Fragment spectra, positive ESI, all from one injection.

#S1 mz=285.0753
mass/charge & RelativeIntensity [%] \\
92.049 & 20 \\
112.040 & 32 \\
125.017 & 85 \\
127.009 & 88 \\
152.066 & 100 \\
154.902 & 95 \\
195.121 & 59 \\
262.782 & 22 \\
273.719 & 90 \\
Fragments with one fitting formula: 112.040 C5H6NO2+, 92.049 C6H6N+. Elutes at 0.2 min.

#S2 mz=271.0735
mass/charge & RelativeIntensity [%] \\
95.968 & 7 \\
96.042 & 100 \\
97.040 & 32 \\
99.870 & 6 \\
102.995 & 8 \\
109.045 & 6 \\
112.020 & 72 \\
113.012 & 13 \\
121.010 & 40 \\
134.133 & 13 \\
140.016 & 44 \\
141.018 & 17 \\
Tentative composition C11H15N2O4S+. Elutes at 2.2 min.

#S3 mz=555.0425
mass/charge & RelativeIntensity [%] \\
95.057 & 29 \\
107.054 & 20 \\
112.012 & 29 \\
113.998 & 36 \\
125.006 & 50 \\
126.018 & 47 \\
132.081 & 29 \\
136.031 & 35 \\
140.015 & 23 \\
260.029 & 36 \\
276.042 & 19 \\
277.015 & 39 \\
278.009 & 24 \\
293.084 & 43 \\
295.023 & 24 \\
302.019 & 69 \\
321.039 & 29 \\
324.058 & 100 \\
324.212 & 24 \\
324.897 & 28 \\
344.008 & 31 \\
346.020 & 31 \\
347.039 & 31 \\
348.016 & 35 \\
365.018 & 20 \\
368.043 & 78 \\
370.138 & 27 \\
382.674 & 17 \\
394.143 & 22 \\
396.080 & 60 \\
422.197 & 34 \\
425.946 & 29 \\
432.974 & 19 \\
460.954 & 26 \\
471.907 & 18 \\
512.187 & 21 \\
Fragments with one fitting formula: 132.081 C9H10N+, 126.018 C5H4NO3+. Elutes at 3.4 min.

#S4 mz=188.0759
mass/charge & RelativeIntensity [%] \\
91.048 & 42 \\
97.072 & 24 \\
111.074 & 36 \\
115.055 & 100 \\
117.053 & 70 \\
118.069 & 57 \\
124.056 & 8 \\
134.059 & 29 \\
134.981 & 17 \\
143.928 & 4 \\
Fragments with one fitting formula: 117.053 C5H9O3+. Elutes at 3.5 min.

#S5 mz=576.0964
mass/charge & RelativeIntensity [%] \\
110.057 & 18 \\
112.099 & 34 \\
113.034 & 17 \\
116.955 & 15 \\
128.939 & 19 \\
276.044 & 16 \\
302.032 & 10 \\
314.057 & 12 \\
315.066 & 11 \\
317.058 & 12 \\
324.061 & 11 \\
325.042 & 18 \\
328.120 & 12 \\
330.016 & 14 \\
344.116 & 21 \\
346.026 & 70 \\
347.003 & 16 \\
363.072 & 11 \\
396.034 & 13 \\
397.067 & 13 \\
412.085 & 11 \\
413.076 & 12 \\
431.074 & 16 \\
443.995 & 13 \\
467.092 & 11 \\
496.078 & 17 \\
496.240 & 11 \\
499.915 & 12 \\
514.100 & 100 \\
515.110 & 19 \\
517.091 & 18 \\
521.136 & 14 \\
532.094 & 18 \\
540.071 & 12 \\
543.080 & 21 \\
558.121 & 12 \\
Mass differences fit C6H12O6 to 396.034. Fragments with one fitting formula: 113.034 C4H5N2O2+. Elutes at 4.2 min.

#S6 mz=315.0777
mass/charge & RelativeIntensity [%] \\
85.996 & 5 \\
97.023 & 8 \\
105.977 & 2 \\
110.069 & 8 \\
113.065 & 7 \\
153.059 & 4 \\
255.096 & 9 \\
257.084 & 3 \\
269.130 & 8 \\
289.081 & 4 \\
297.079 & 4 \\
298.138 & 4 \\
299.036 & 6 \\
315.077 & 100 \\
Composition C10H16N2NaO8+; not identified further. Another ion of the same compound would help confirm this. Elutes at 4.7 min.

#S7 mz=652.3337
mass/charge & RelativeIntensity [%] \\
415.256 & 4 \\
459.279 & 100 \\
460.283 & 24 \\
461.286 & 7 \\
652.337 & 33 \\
C26H54NO17+; most likely C26H50O17 as [M+NH4]+. No structure assigned. Confidence 0.70. Elutes at 5.6 min.
Peak assignments: 459.279 = C20H43O11+ (loss of C6H11NO6); 652.337 = C26H54NO17+ (precursor)
Chance of each structure for C26H50O17 [M+NH4]+: O=C(O)C1OC(OCCOCCOCCOCCOCCOCCOCCOCCOCCOCCO)C(O)C(O)C1O (in silico) 0.20; not listed 0.80

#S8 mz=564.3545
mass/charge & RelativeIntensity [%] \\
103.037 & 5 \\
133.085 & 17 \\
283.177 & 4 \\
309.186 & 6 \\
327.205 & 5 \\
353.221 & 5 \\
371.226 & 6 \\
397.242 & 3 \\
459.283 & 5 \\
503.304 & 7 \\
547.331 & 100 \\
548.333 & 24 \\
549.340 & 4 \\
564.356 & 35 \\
[M+NH4]+ of C24H50O13, probably dodecaethylene glycol, OCCOCCOCCOCCOCCOCCOCCOCCOCCOCCOCCOCCO. Confidence 0.81. Elutes at 6.0 min.
Peak assignments: 103.037 = C4H7O3+; 133.085 = C6H13O3+ (piece *CCOCCOCCO); 309.186 = C21H25O2+; 371.226 = C16H35O9+ (piece *OCCOCCOCCOCCOCCOCCOCCOCCO); 503.304 = C22H47O12+ (piece *OCCOCCOCCOCCOCCOCCOCCOCCOCCOCCOCCO); 547.331 = C24H51O13+ (loss of NH3); 564.356 = C24H54NO13+ (precursor)
Chance of each structure for C24H50O13 [M+NH4]+: dodecaethylene glycol, OCCOCCOCCOCCOCCOCCOCCOCCOCCOCCOCCOCCO 0.81; not listed 0.19

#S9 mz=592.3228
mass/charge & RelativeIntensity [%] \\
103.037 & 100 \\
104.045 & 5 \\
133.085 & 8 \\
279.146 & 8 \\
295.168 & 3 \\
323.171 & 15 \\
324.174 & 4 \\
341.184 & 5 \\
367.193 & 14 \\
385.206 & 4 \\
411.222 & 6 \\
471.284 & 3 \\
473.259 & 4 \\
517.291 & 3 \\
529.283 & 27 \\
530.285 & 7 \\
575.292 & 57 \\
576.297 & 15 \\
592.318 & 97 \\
Fragments with one fitting formula: 103.037 C4H7O3+. Ranked ion formulas (unconfirmed): C28H51NO10P+, score 0.11. Elutes at 6.1 min.

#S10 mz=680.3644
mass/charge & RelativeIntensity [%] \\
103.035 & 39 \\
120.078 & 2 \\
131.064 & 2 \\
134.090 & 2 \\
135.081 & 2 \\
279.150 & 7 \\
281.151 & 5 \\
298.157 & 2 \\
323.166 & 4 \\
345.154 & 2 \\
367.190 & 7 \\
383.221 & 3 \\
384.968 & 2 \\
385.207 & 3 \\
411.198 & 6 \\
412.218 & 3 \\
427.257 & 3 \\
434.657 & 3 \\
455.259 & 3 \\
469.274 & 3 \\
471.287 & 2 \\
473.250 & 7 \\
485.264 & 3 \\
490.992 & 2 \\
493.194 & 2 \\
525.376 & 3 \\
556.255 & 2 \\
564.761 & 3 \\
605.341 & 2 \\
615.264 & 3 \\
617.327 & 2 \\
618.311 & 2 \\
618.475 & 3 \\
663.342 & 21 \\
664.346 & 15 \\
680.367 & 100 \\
Mass differences fit NH3 to 663.342. Fragments with one fitting formula: 135.081 C9H11O+. Elutes at 6.8 min.

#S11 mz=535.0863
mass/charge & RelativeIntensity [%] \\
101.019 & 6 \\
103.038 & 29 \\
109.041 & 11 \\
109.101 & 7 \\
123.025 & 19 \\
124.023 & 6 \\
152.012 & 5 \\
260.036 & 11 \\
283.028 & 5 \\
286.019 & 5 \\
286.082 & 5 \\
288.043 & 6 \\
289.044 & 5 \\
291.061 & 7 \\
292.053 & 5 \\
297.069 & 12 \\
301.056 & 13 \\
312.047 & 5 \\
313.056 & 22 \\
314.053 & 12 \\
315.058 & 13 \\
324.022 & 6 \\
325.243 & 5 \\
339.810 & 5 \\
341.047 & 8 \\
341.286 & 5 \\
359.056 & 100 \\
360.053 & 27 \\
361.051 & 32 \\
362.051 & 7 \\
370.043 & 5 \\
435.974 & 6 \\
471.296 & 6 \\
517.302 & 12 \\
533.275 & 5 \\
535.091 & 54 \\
Mass differences fit C6H8O6 to 359.056. Fragments with one fitting formula: 109.101 C8H13+, 103.038 C4H7O3+. Elutes at 7.0 min.

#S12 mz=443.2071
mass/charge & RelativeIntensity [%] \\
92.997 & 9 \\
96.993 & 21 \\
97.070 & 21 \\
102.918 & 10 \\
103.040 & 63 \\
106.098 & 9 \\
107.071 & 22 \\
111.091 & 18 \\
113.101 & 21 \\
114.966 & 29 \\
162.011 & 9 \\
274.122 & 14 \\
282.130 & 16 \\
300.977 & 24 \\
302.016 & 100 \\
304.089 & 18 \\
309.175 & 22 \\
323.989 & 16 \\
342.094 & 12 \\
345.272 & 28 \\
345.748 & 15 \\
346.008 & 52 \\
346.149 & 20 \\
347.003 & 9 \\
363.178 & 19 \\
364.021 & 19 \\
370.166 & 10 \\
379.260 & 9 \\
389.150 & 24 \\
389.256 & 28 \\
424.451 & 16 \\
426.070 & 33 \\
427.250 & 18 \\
Fragments with one fitting formula: 111.091 C6H11N2+, 106.098 C3H12N3O+. Elutes at 7.1 min.

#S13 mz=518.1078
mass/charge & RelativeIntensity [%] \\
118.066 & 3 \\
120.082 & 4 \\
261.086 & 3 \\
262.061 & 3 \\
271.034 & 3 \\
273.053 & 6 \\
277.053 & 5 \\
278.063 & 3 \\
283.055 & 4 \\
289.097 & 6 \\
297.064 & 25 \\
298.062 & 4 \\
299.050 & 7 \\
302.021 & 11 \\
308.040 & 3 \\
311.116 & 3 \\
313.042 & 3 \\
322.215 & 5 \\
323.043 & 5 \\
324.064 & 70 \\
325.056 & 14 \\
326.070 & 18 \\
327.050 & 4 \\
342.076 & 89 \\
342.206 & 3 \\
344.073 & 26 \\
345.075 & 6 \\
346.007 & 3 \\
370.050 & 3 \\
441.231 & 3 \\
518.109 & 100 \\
C24H22ClFN3O7+; most likely C24H21ClFN3O7 as [M+H]+. No structure assigned. Confidence 0.75. Elutes at 7.2 min.
Peak assignments: 120.082 = C5H11FNO+; 518.109 = C24H22ClFN3O7+ (precursor)
Chance of each structure for C24H21ClFN3O7 [M+H]+: 1-hydroxymidazolam beta-glucuronide, O=C(O)C1OC(OCc2ncc3n2-c2ccc(Cl)cc2C(c2ccccc2F)=NC3)C(O)C(O)C1O 0.38; 4-hydroxymidazolam beta-glucuronide, Cc1ncc2n1-c1ccc(Cl)cc1C(c1ccccc1F)=NC2OC1OC(C(=O)O)C(O)C(O)C1O 0.16; O=C(O)C1OC(OCc2cnc3n2-c2ccc(Cl)cc2C(c2ccccc2F)=NC3)C(O)C(O)C1O 0.07; not listed 0.39

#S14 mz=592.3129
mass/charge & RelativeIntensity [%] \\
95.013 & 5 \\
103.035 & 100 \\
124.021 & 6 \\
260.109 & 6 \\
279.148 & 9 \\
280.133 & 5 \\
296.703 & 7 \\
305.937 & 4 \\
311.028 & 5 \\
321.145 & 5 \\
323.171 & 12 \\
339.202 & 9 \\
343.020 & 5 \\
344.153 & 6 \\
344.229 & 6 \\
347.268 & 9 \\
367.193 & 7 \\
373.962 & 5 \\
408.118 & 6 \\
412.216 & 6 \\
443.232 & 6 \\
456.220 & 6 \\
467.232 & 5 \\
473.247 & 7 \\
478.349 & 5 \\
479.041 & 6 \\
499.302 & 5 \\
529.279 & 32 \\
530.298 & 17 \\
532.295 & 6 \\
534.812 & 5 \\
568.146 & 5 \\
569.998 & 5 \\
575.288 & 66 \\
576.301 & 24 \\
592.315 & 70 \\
Mass differences fit NH3 to 575.288. Fragments with one fitting formula: 95.013 C5H3O2+. Elutes at 7.3 min.

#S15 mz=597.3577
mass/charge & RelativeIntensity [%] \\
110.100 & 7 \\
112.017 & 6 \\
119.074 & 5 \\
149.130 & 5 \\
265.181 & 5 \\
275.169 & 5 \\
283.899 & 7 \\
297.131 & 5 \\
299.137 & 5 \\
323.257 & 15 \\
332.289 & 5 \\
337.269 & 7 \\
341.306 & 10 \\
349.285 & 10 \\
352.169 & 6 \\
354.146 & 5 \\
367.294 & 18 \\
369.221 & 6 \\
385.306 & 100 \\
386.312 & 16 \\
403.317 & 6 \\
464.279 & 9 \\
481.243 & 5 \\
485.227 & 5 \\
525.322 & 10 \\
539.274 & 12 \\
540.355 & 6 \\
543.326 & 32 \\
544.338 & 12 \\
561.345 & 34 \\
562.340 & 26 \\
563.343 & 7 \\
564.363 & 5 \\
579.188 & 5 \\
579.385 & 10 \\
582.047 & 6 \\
Tentative composition C32H53O10+. Another ion of the same compound would help confirm this. Confidence 0.87. Elutes at 7.7 min.
Peak assignments: 297.131 = C15H21O6+; 323.257 = C20H35O3+; 385.306 = C26H41O2+; 403.317 = C26H43O3+ (loss of C6H10O7); 481.243 = C25H37O9+ (loss of C7H16O); 525.322 = C32H45O6+ (loss of H8O4); 543.326 = C32H47O7+ (loss of 3 H2O); 544.338 = C32H48O7+•

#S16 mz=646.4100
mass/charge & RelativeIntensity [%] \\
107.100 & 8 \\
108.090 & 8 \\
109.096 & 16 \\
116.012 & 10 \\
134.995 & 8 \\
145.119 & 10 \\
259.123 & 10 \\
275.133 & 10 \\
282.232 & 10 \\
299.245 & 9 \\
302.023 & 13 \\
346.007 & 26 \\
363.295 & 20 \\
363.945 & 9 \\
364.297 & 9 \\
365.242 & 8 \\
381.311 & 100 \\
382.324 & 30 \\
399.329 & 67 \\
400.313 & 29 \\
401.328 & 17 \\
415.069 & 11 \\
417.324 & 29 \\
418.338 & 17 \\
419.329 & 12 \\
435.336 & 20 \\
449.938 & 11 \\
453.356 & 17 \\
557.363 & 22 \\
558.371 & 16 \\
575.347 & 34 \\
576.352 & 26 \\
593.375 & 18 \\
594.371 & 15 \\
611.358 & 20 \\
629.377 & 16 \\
Tentative composition C33H60NO11+. Another ion of the same compound would help confirm this. Elutes at 8.0 min.

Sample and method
Sample origin: Homo sapiens
Mass spectrometer: micrOTOF-Q II
Study design: Metabolomics and lipidomics of cells infected with SARS-CoV-2 to find biomarkers of the inflammatory condition.
Run details: method: HPLC-MS, micrOTOF-Q II
Data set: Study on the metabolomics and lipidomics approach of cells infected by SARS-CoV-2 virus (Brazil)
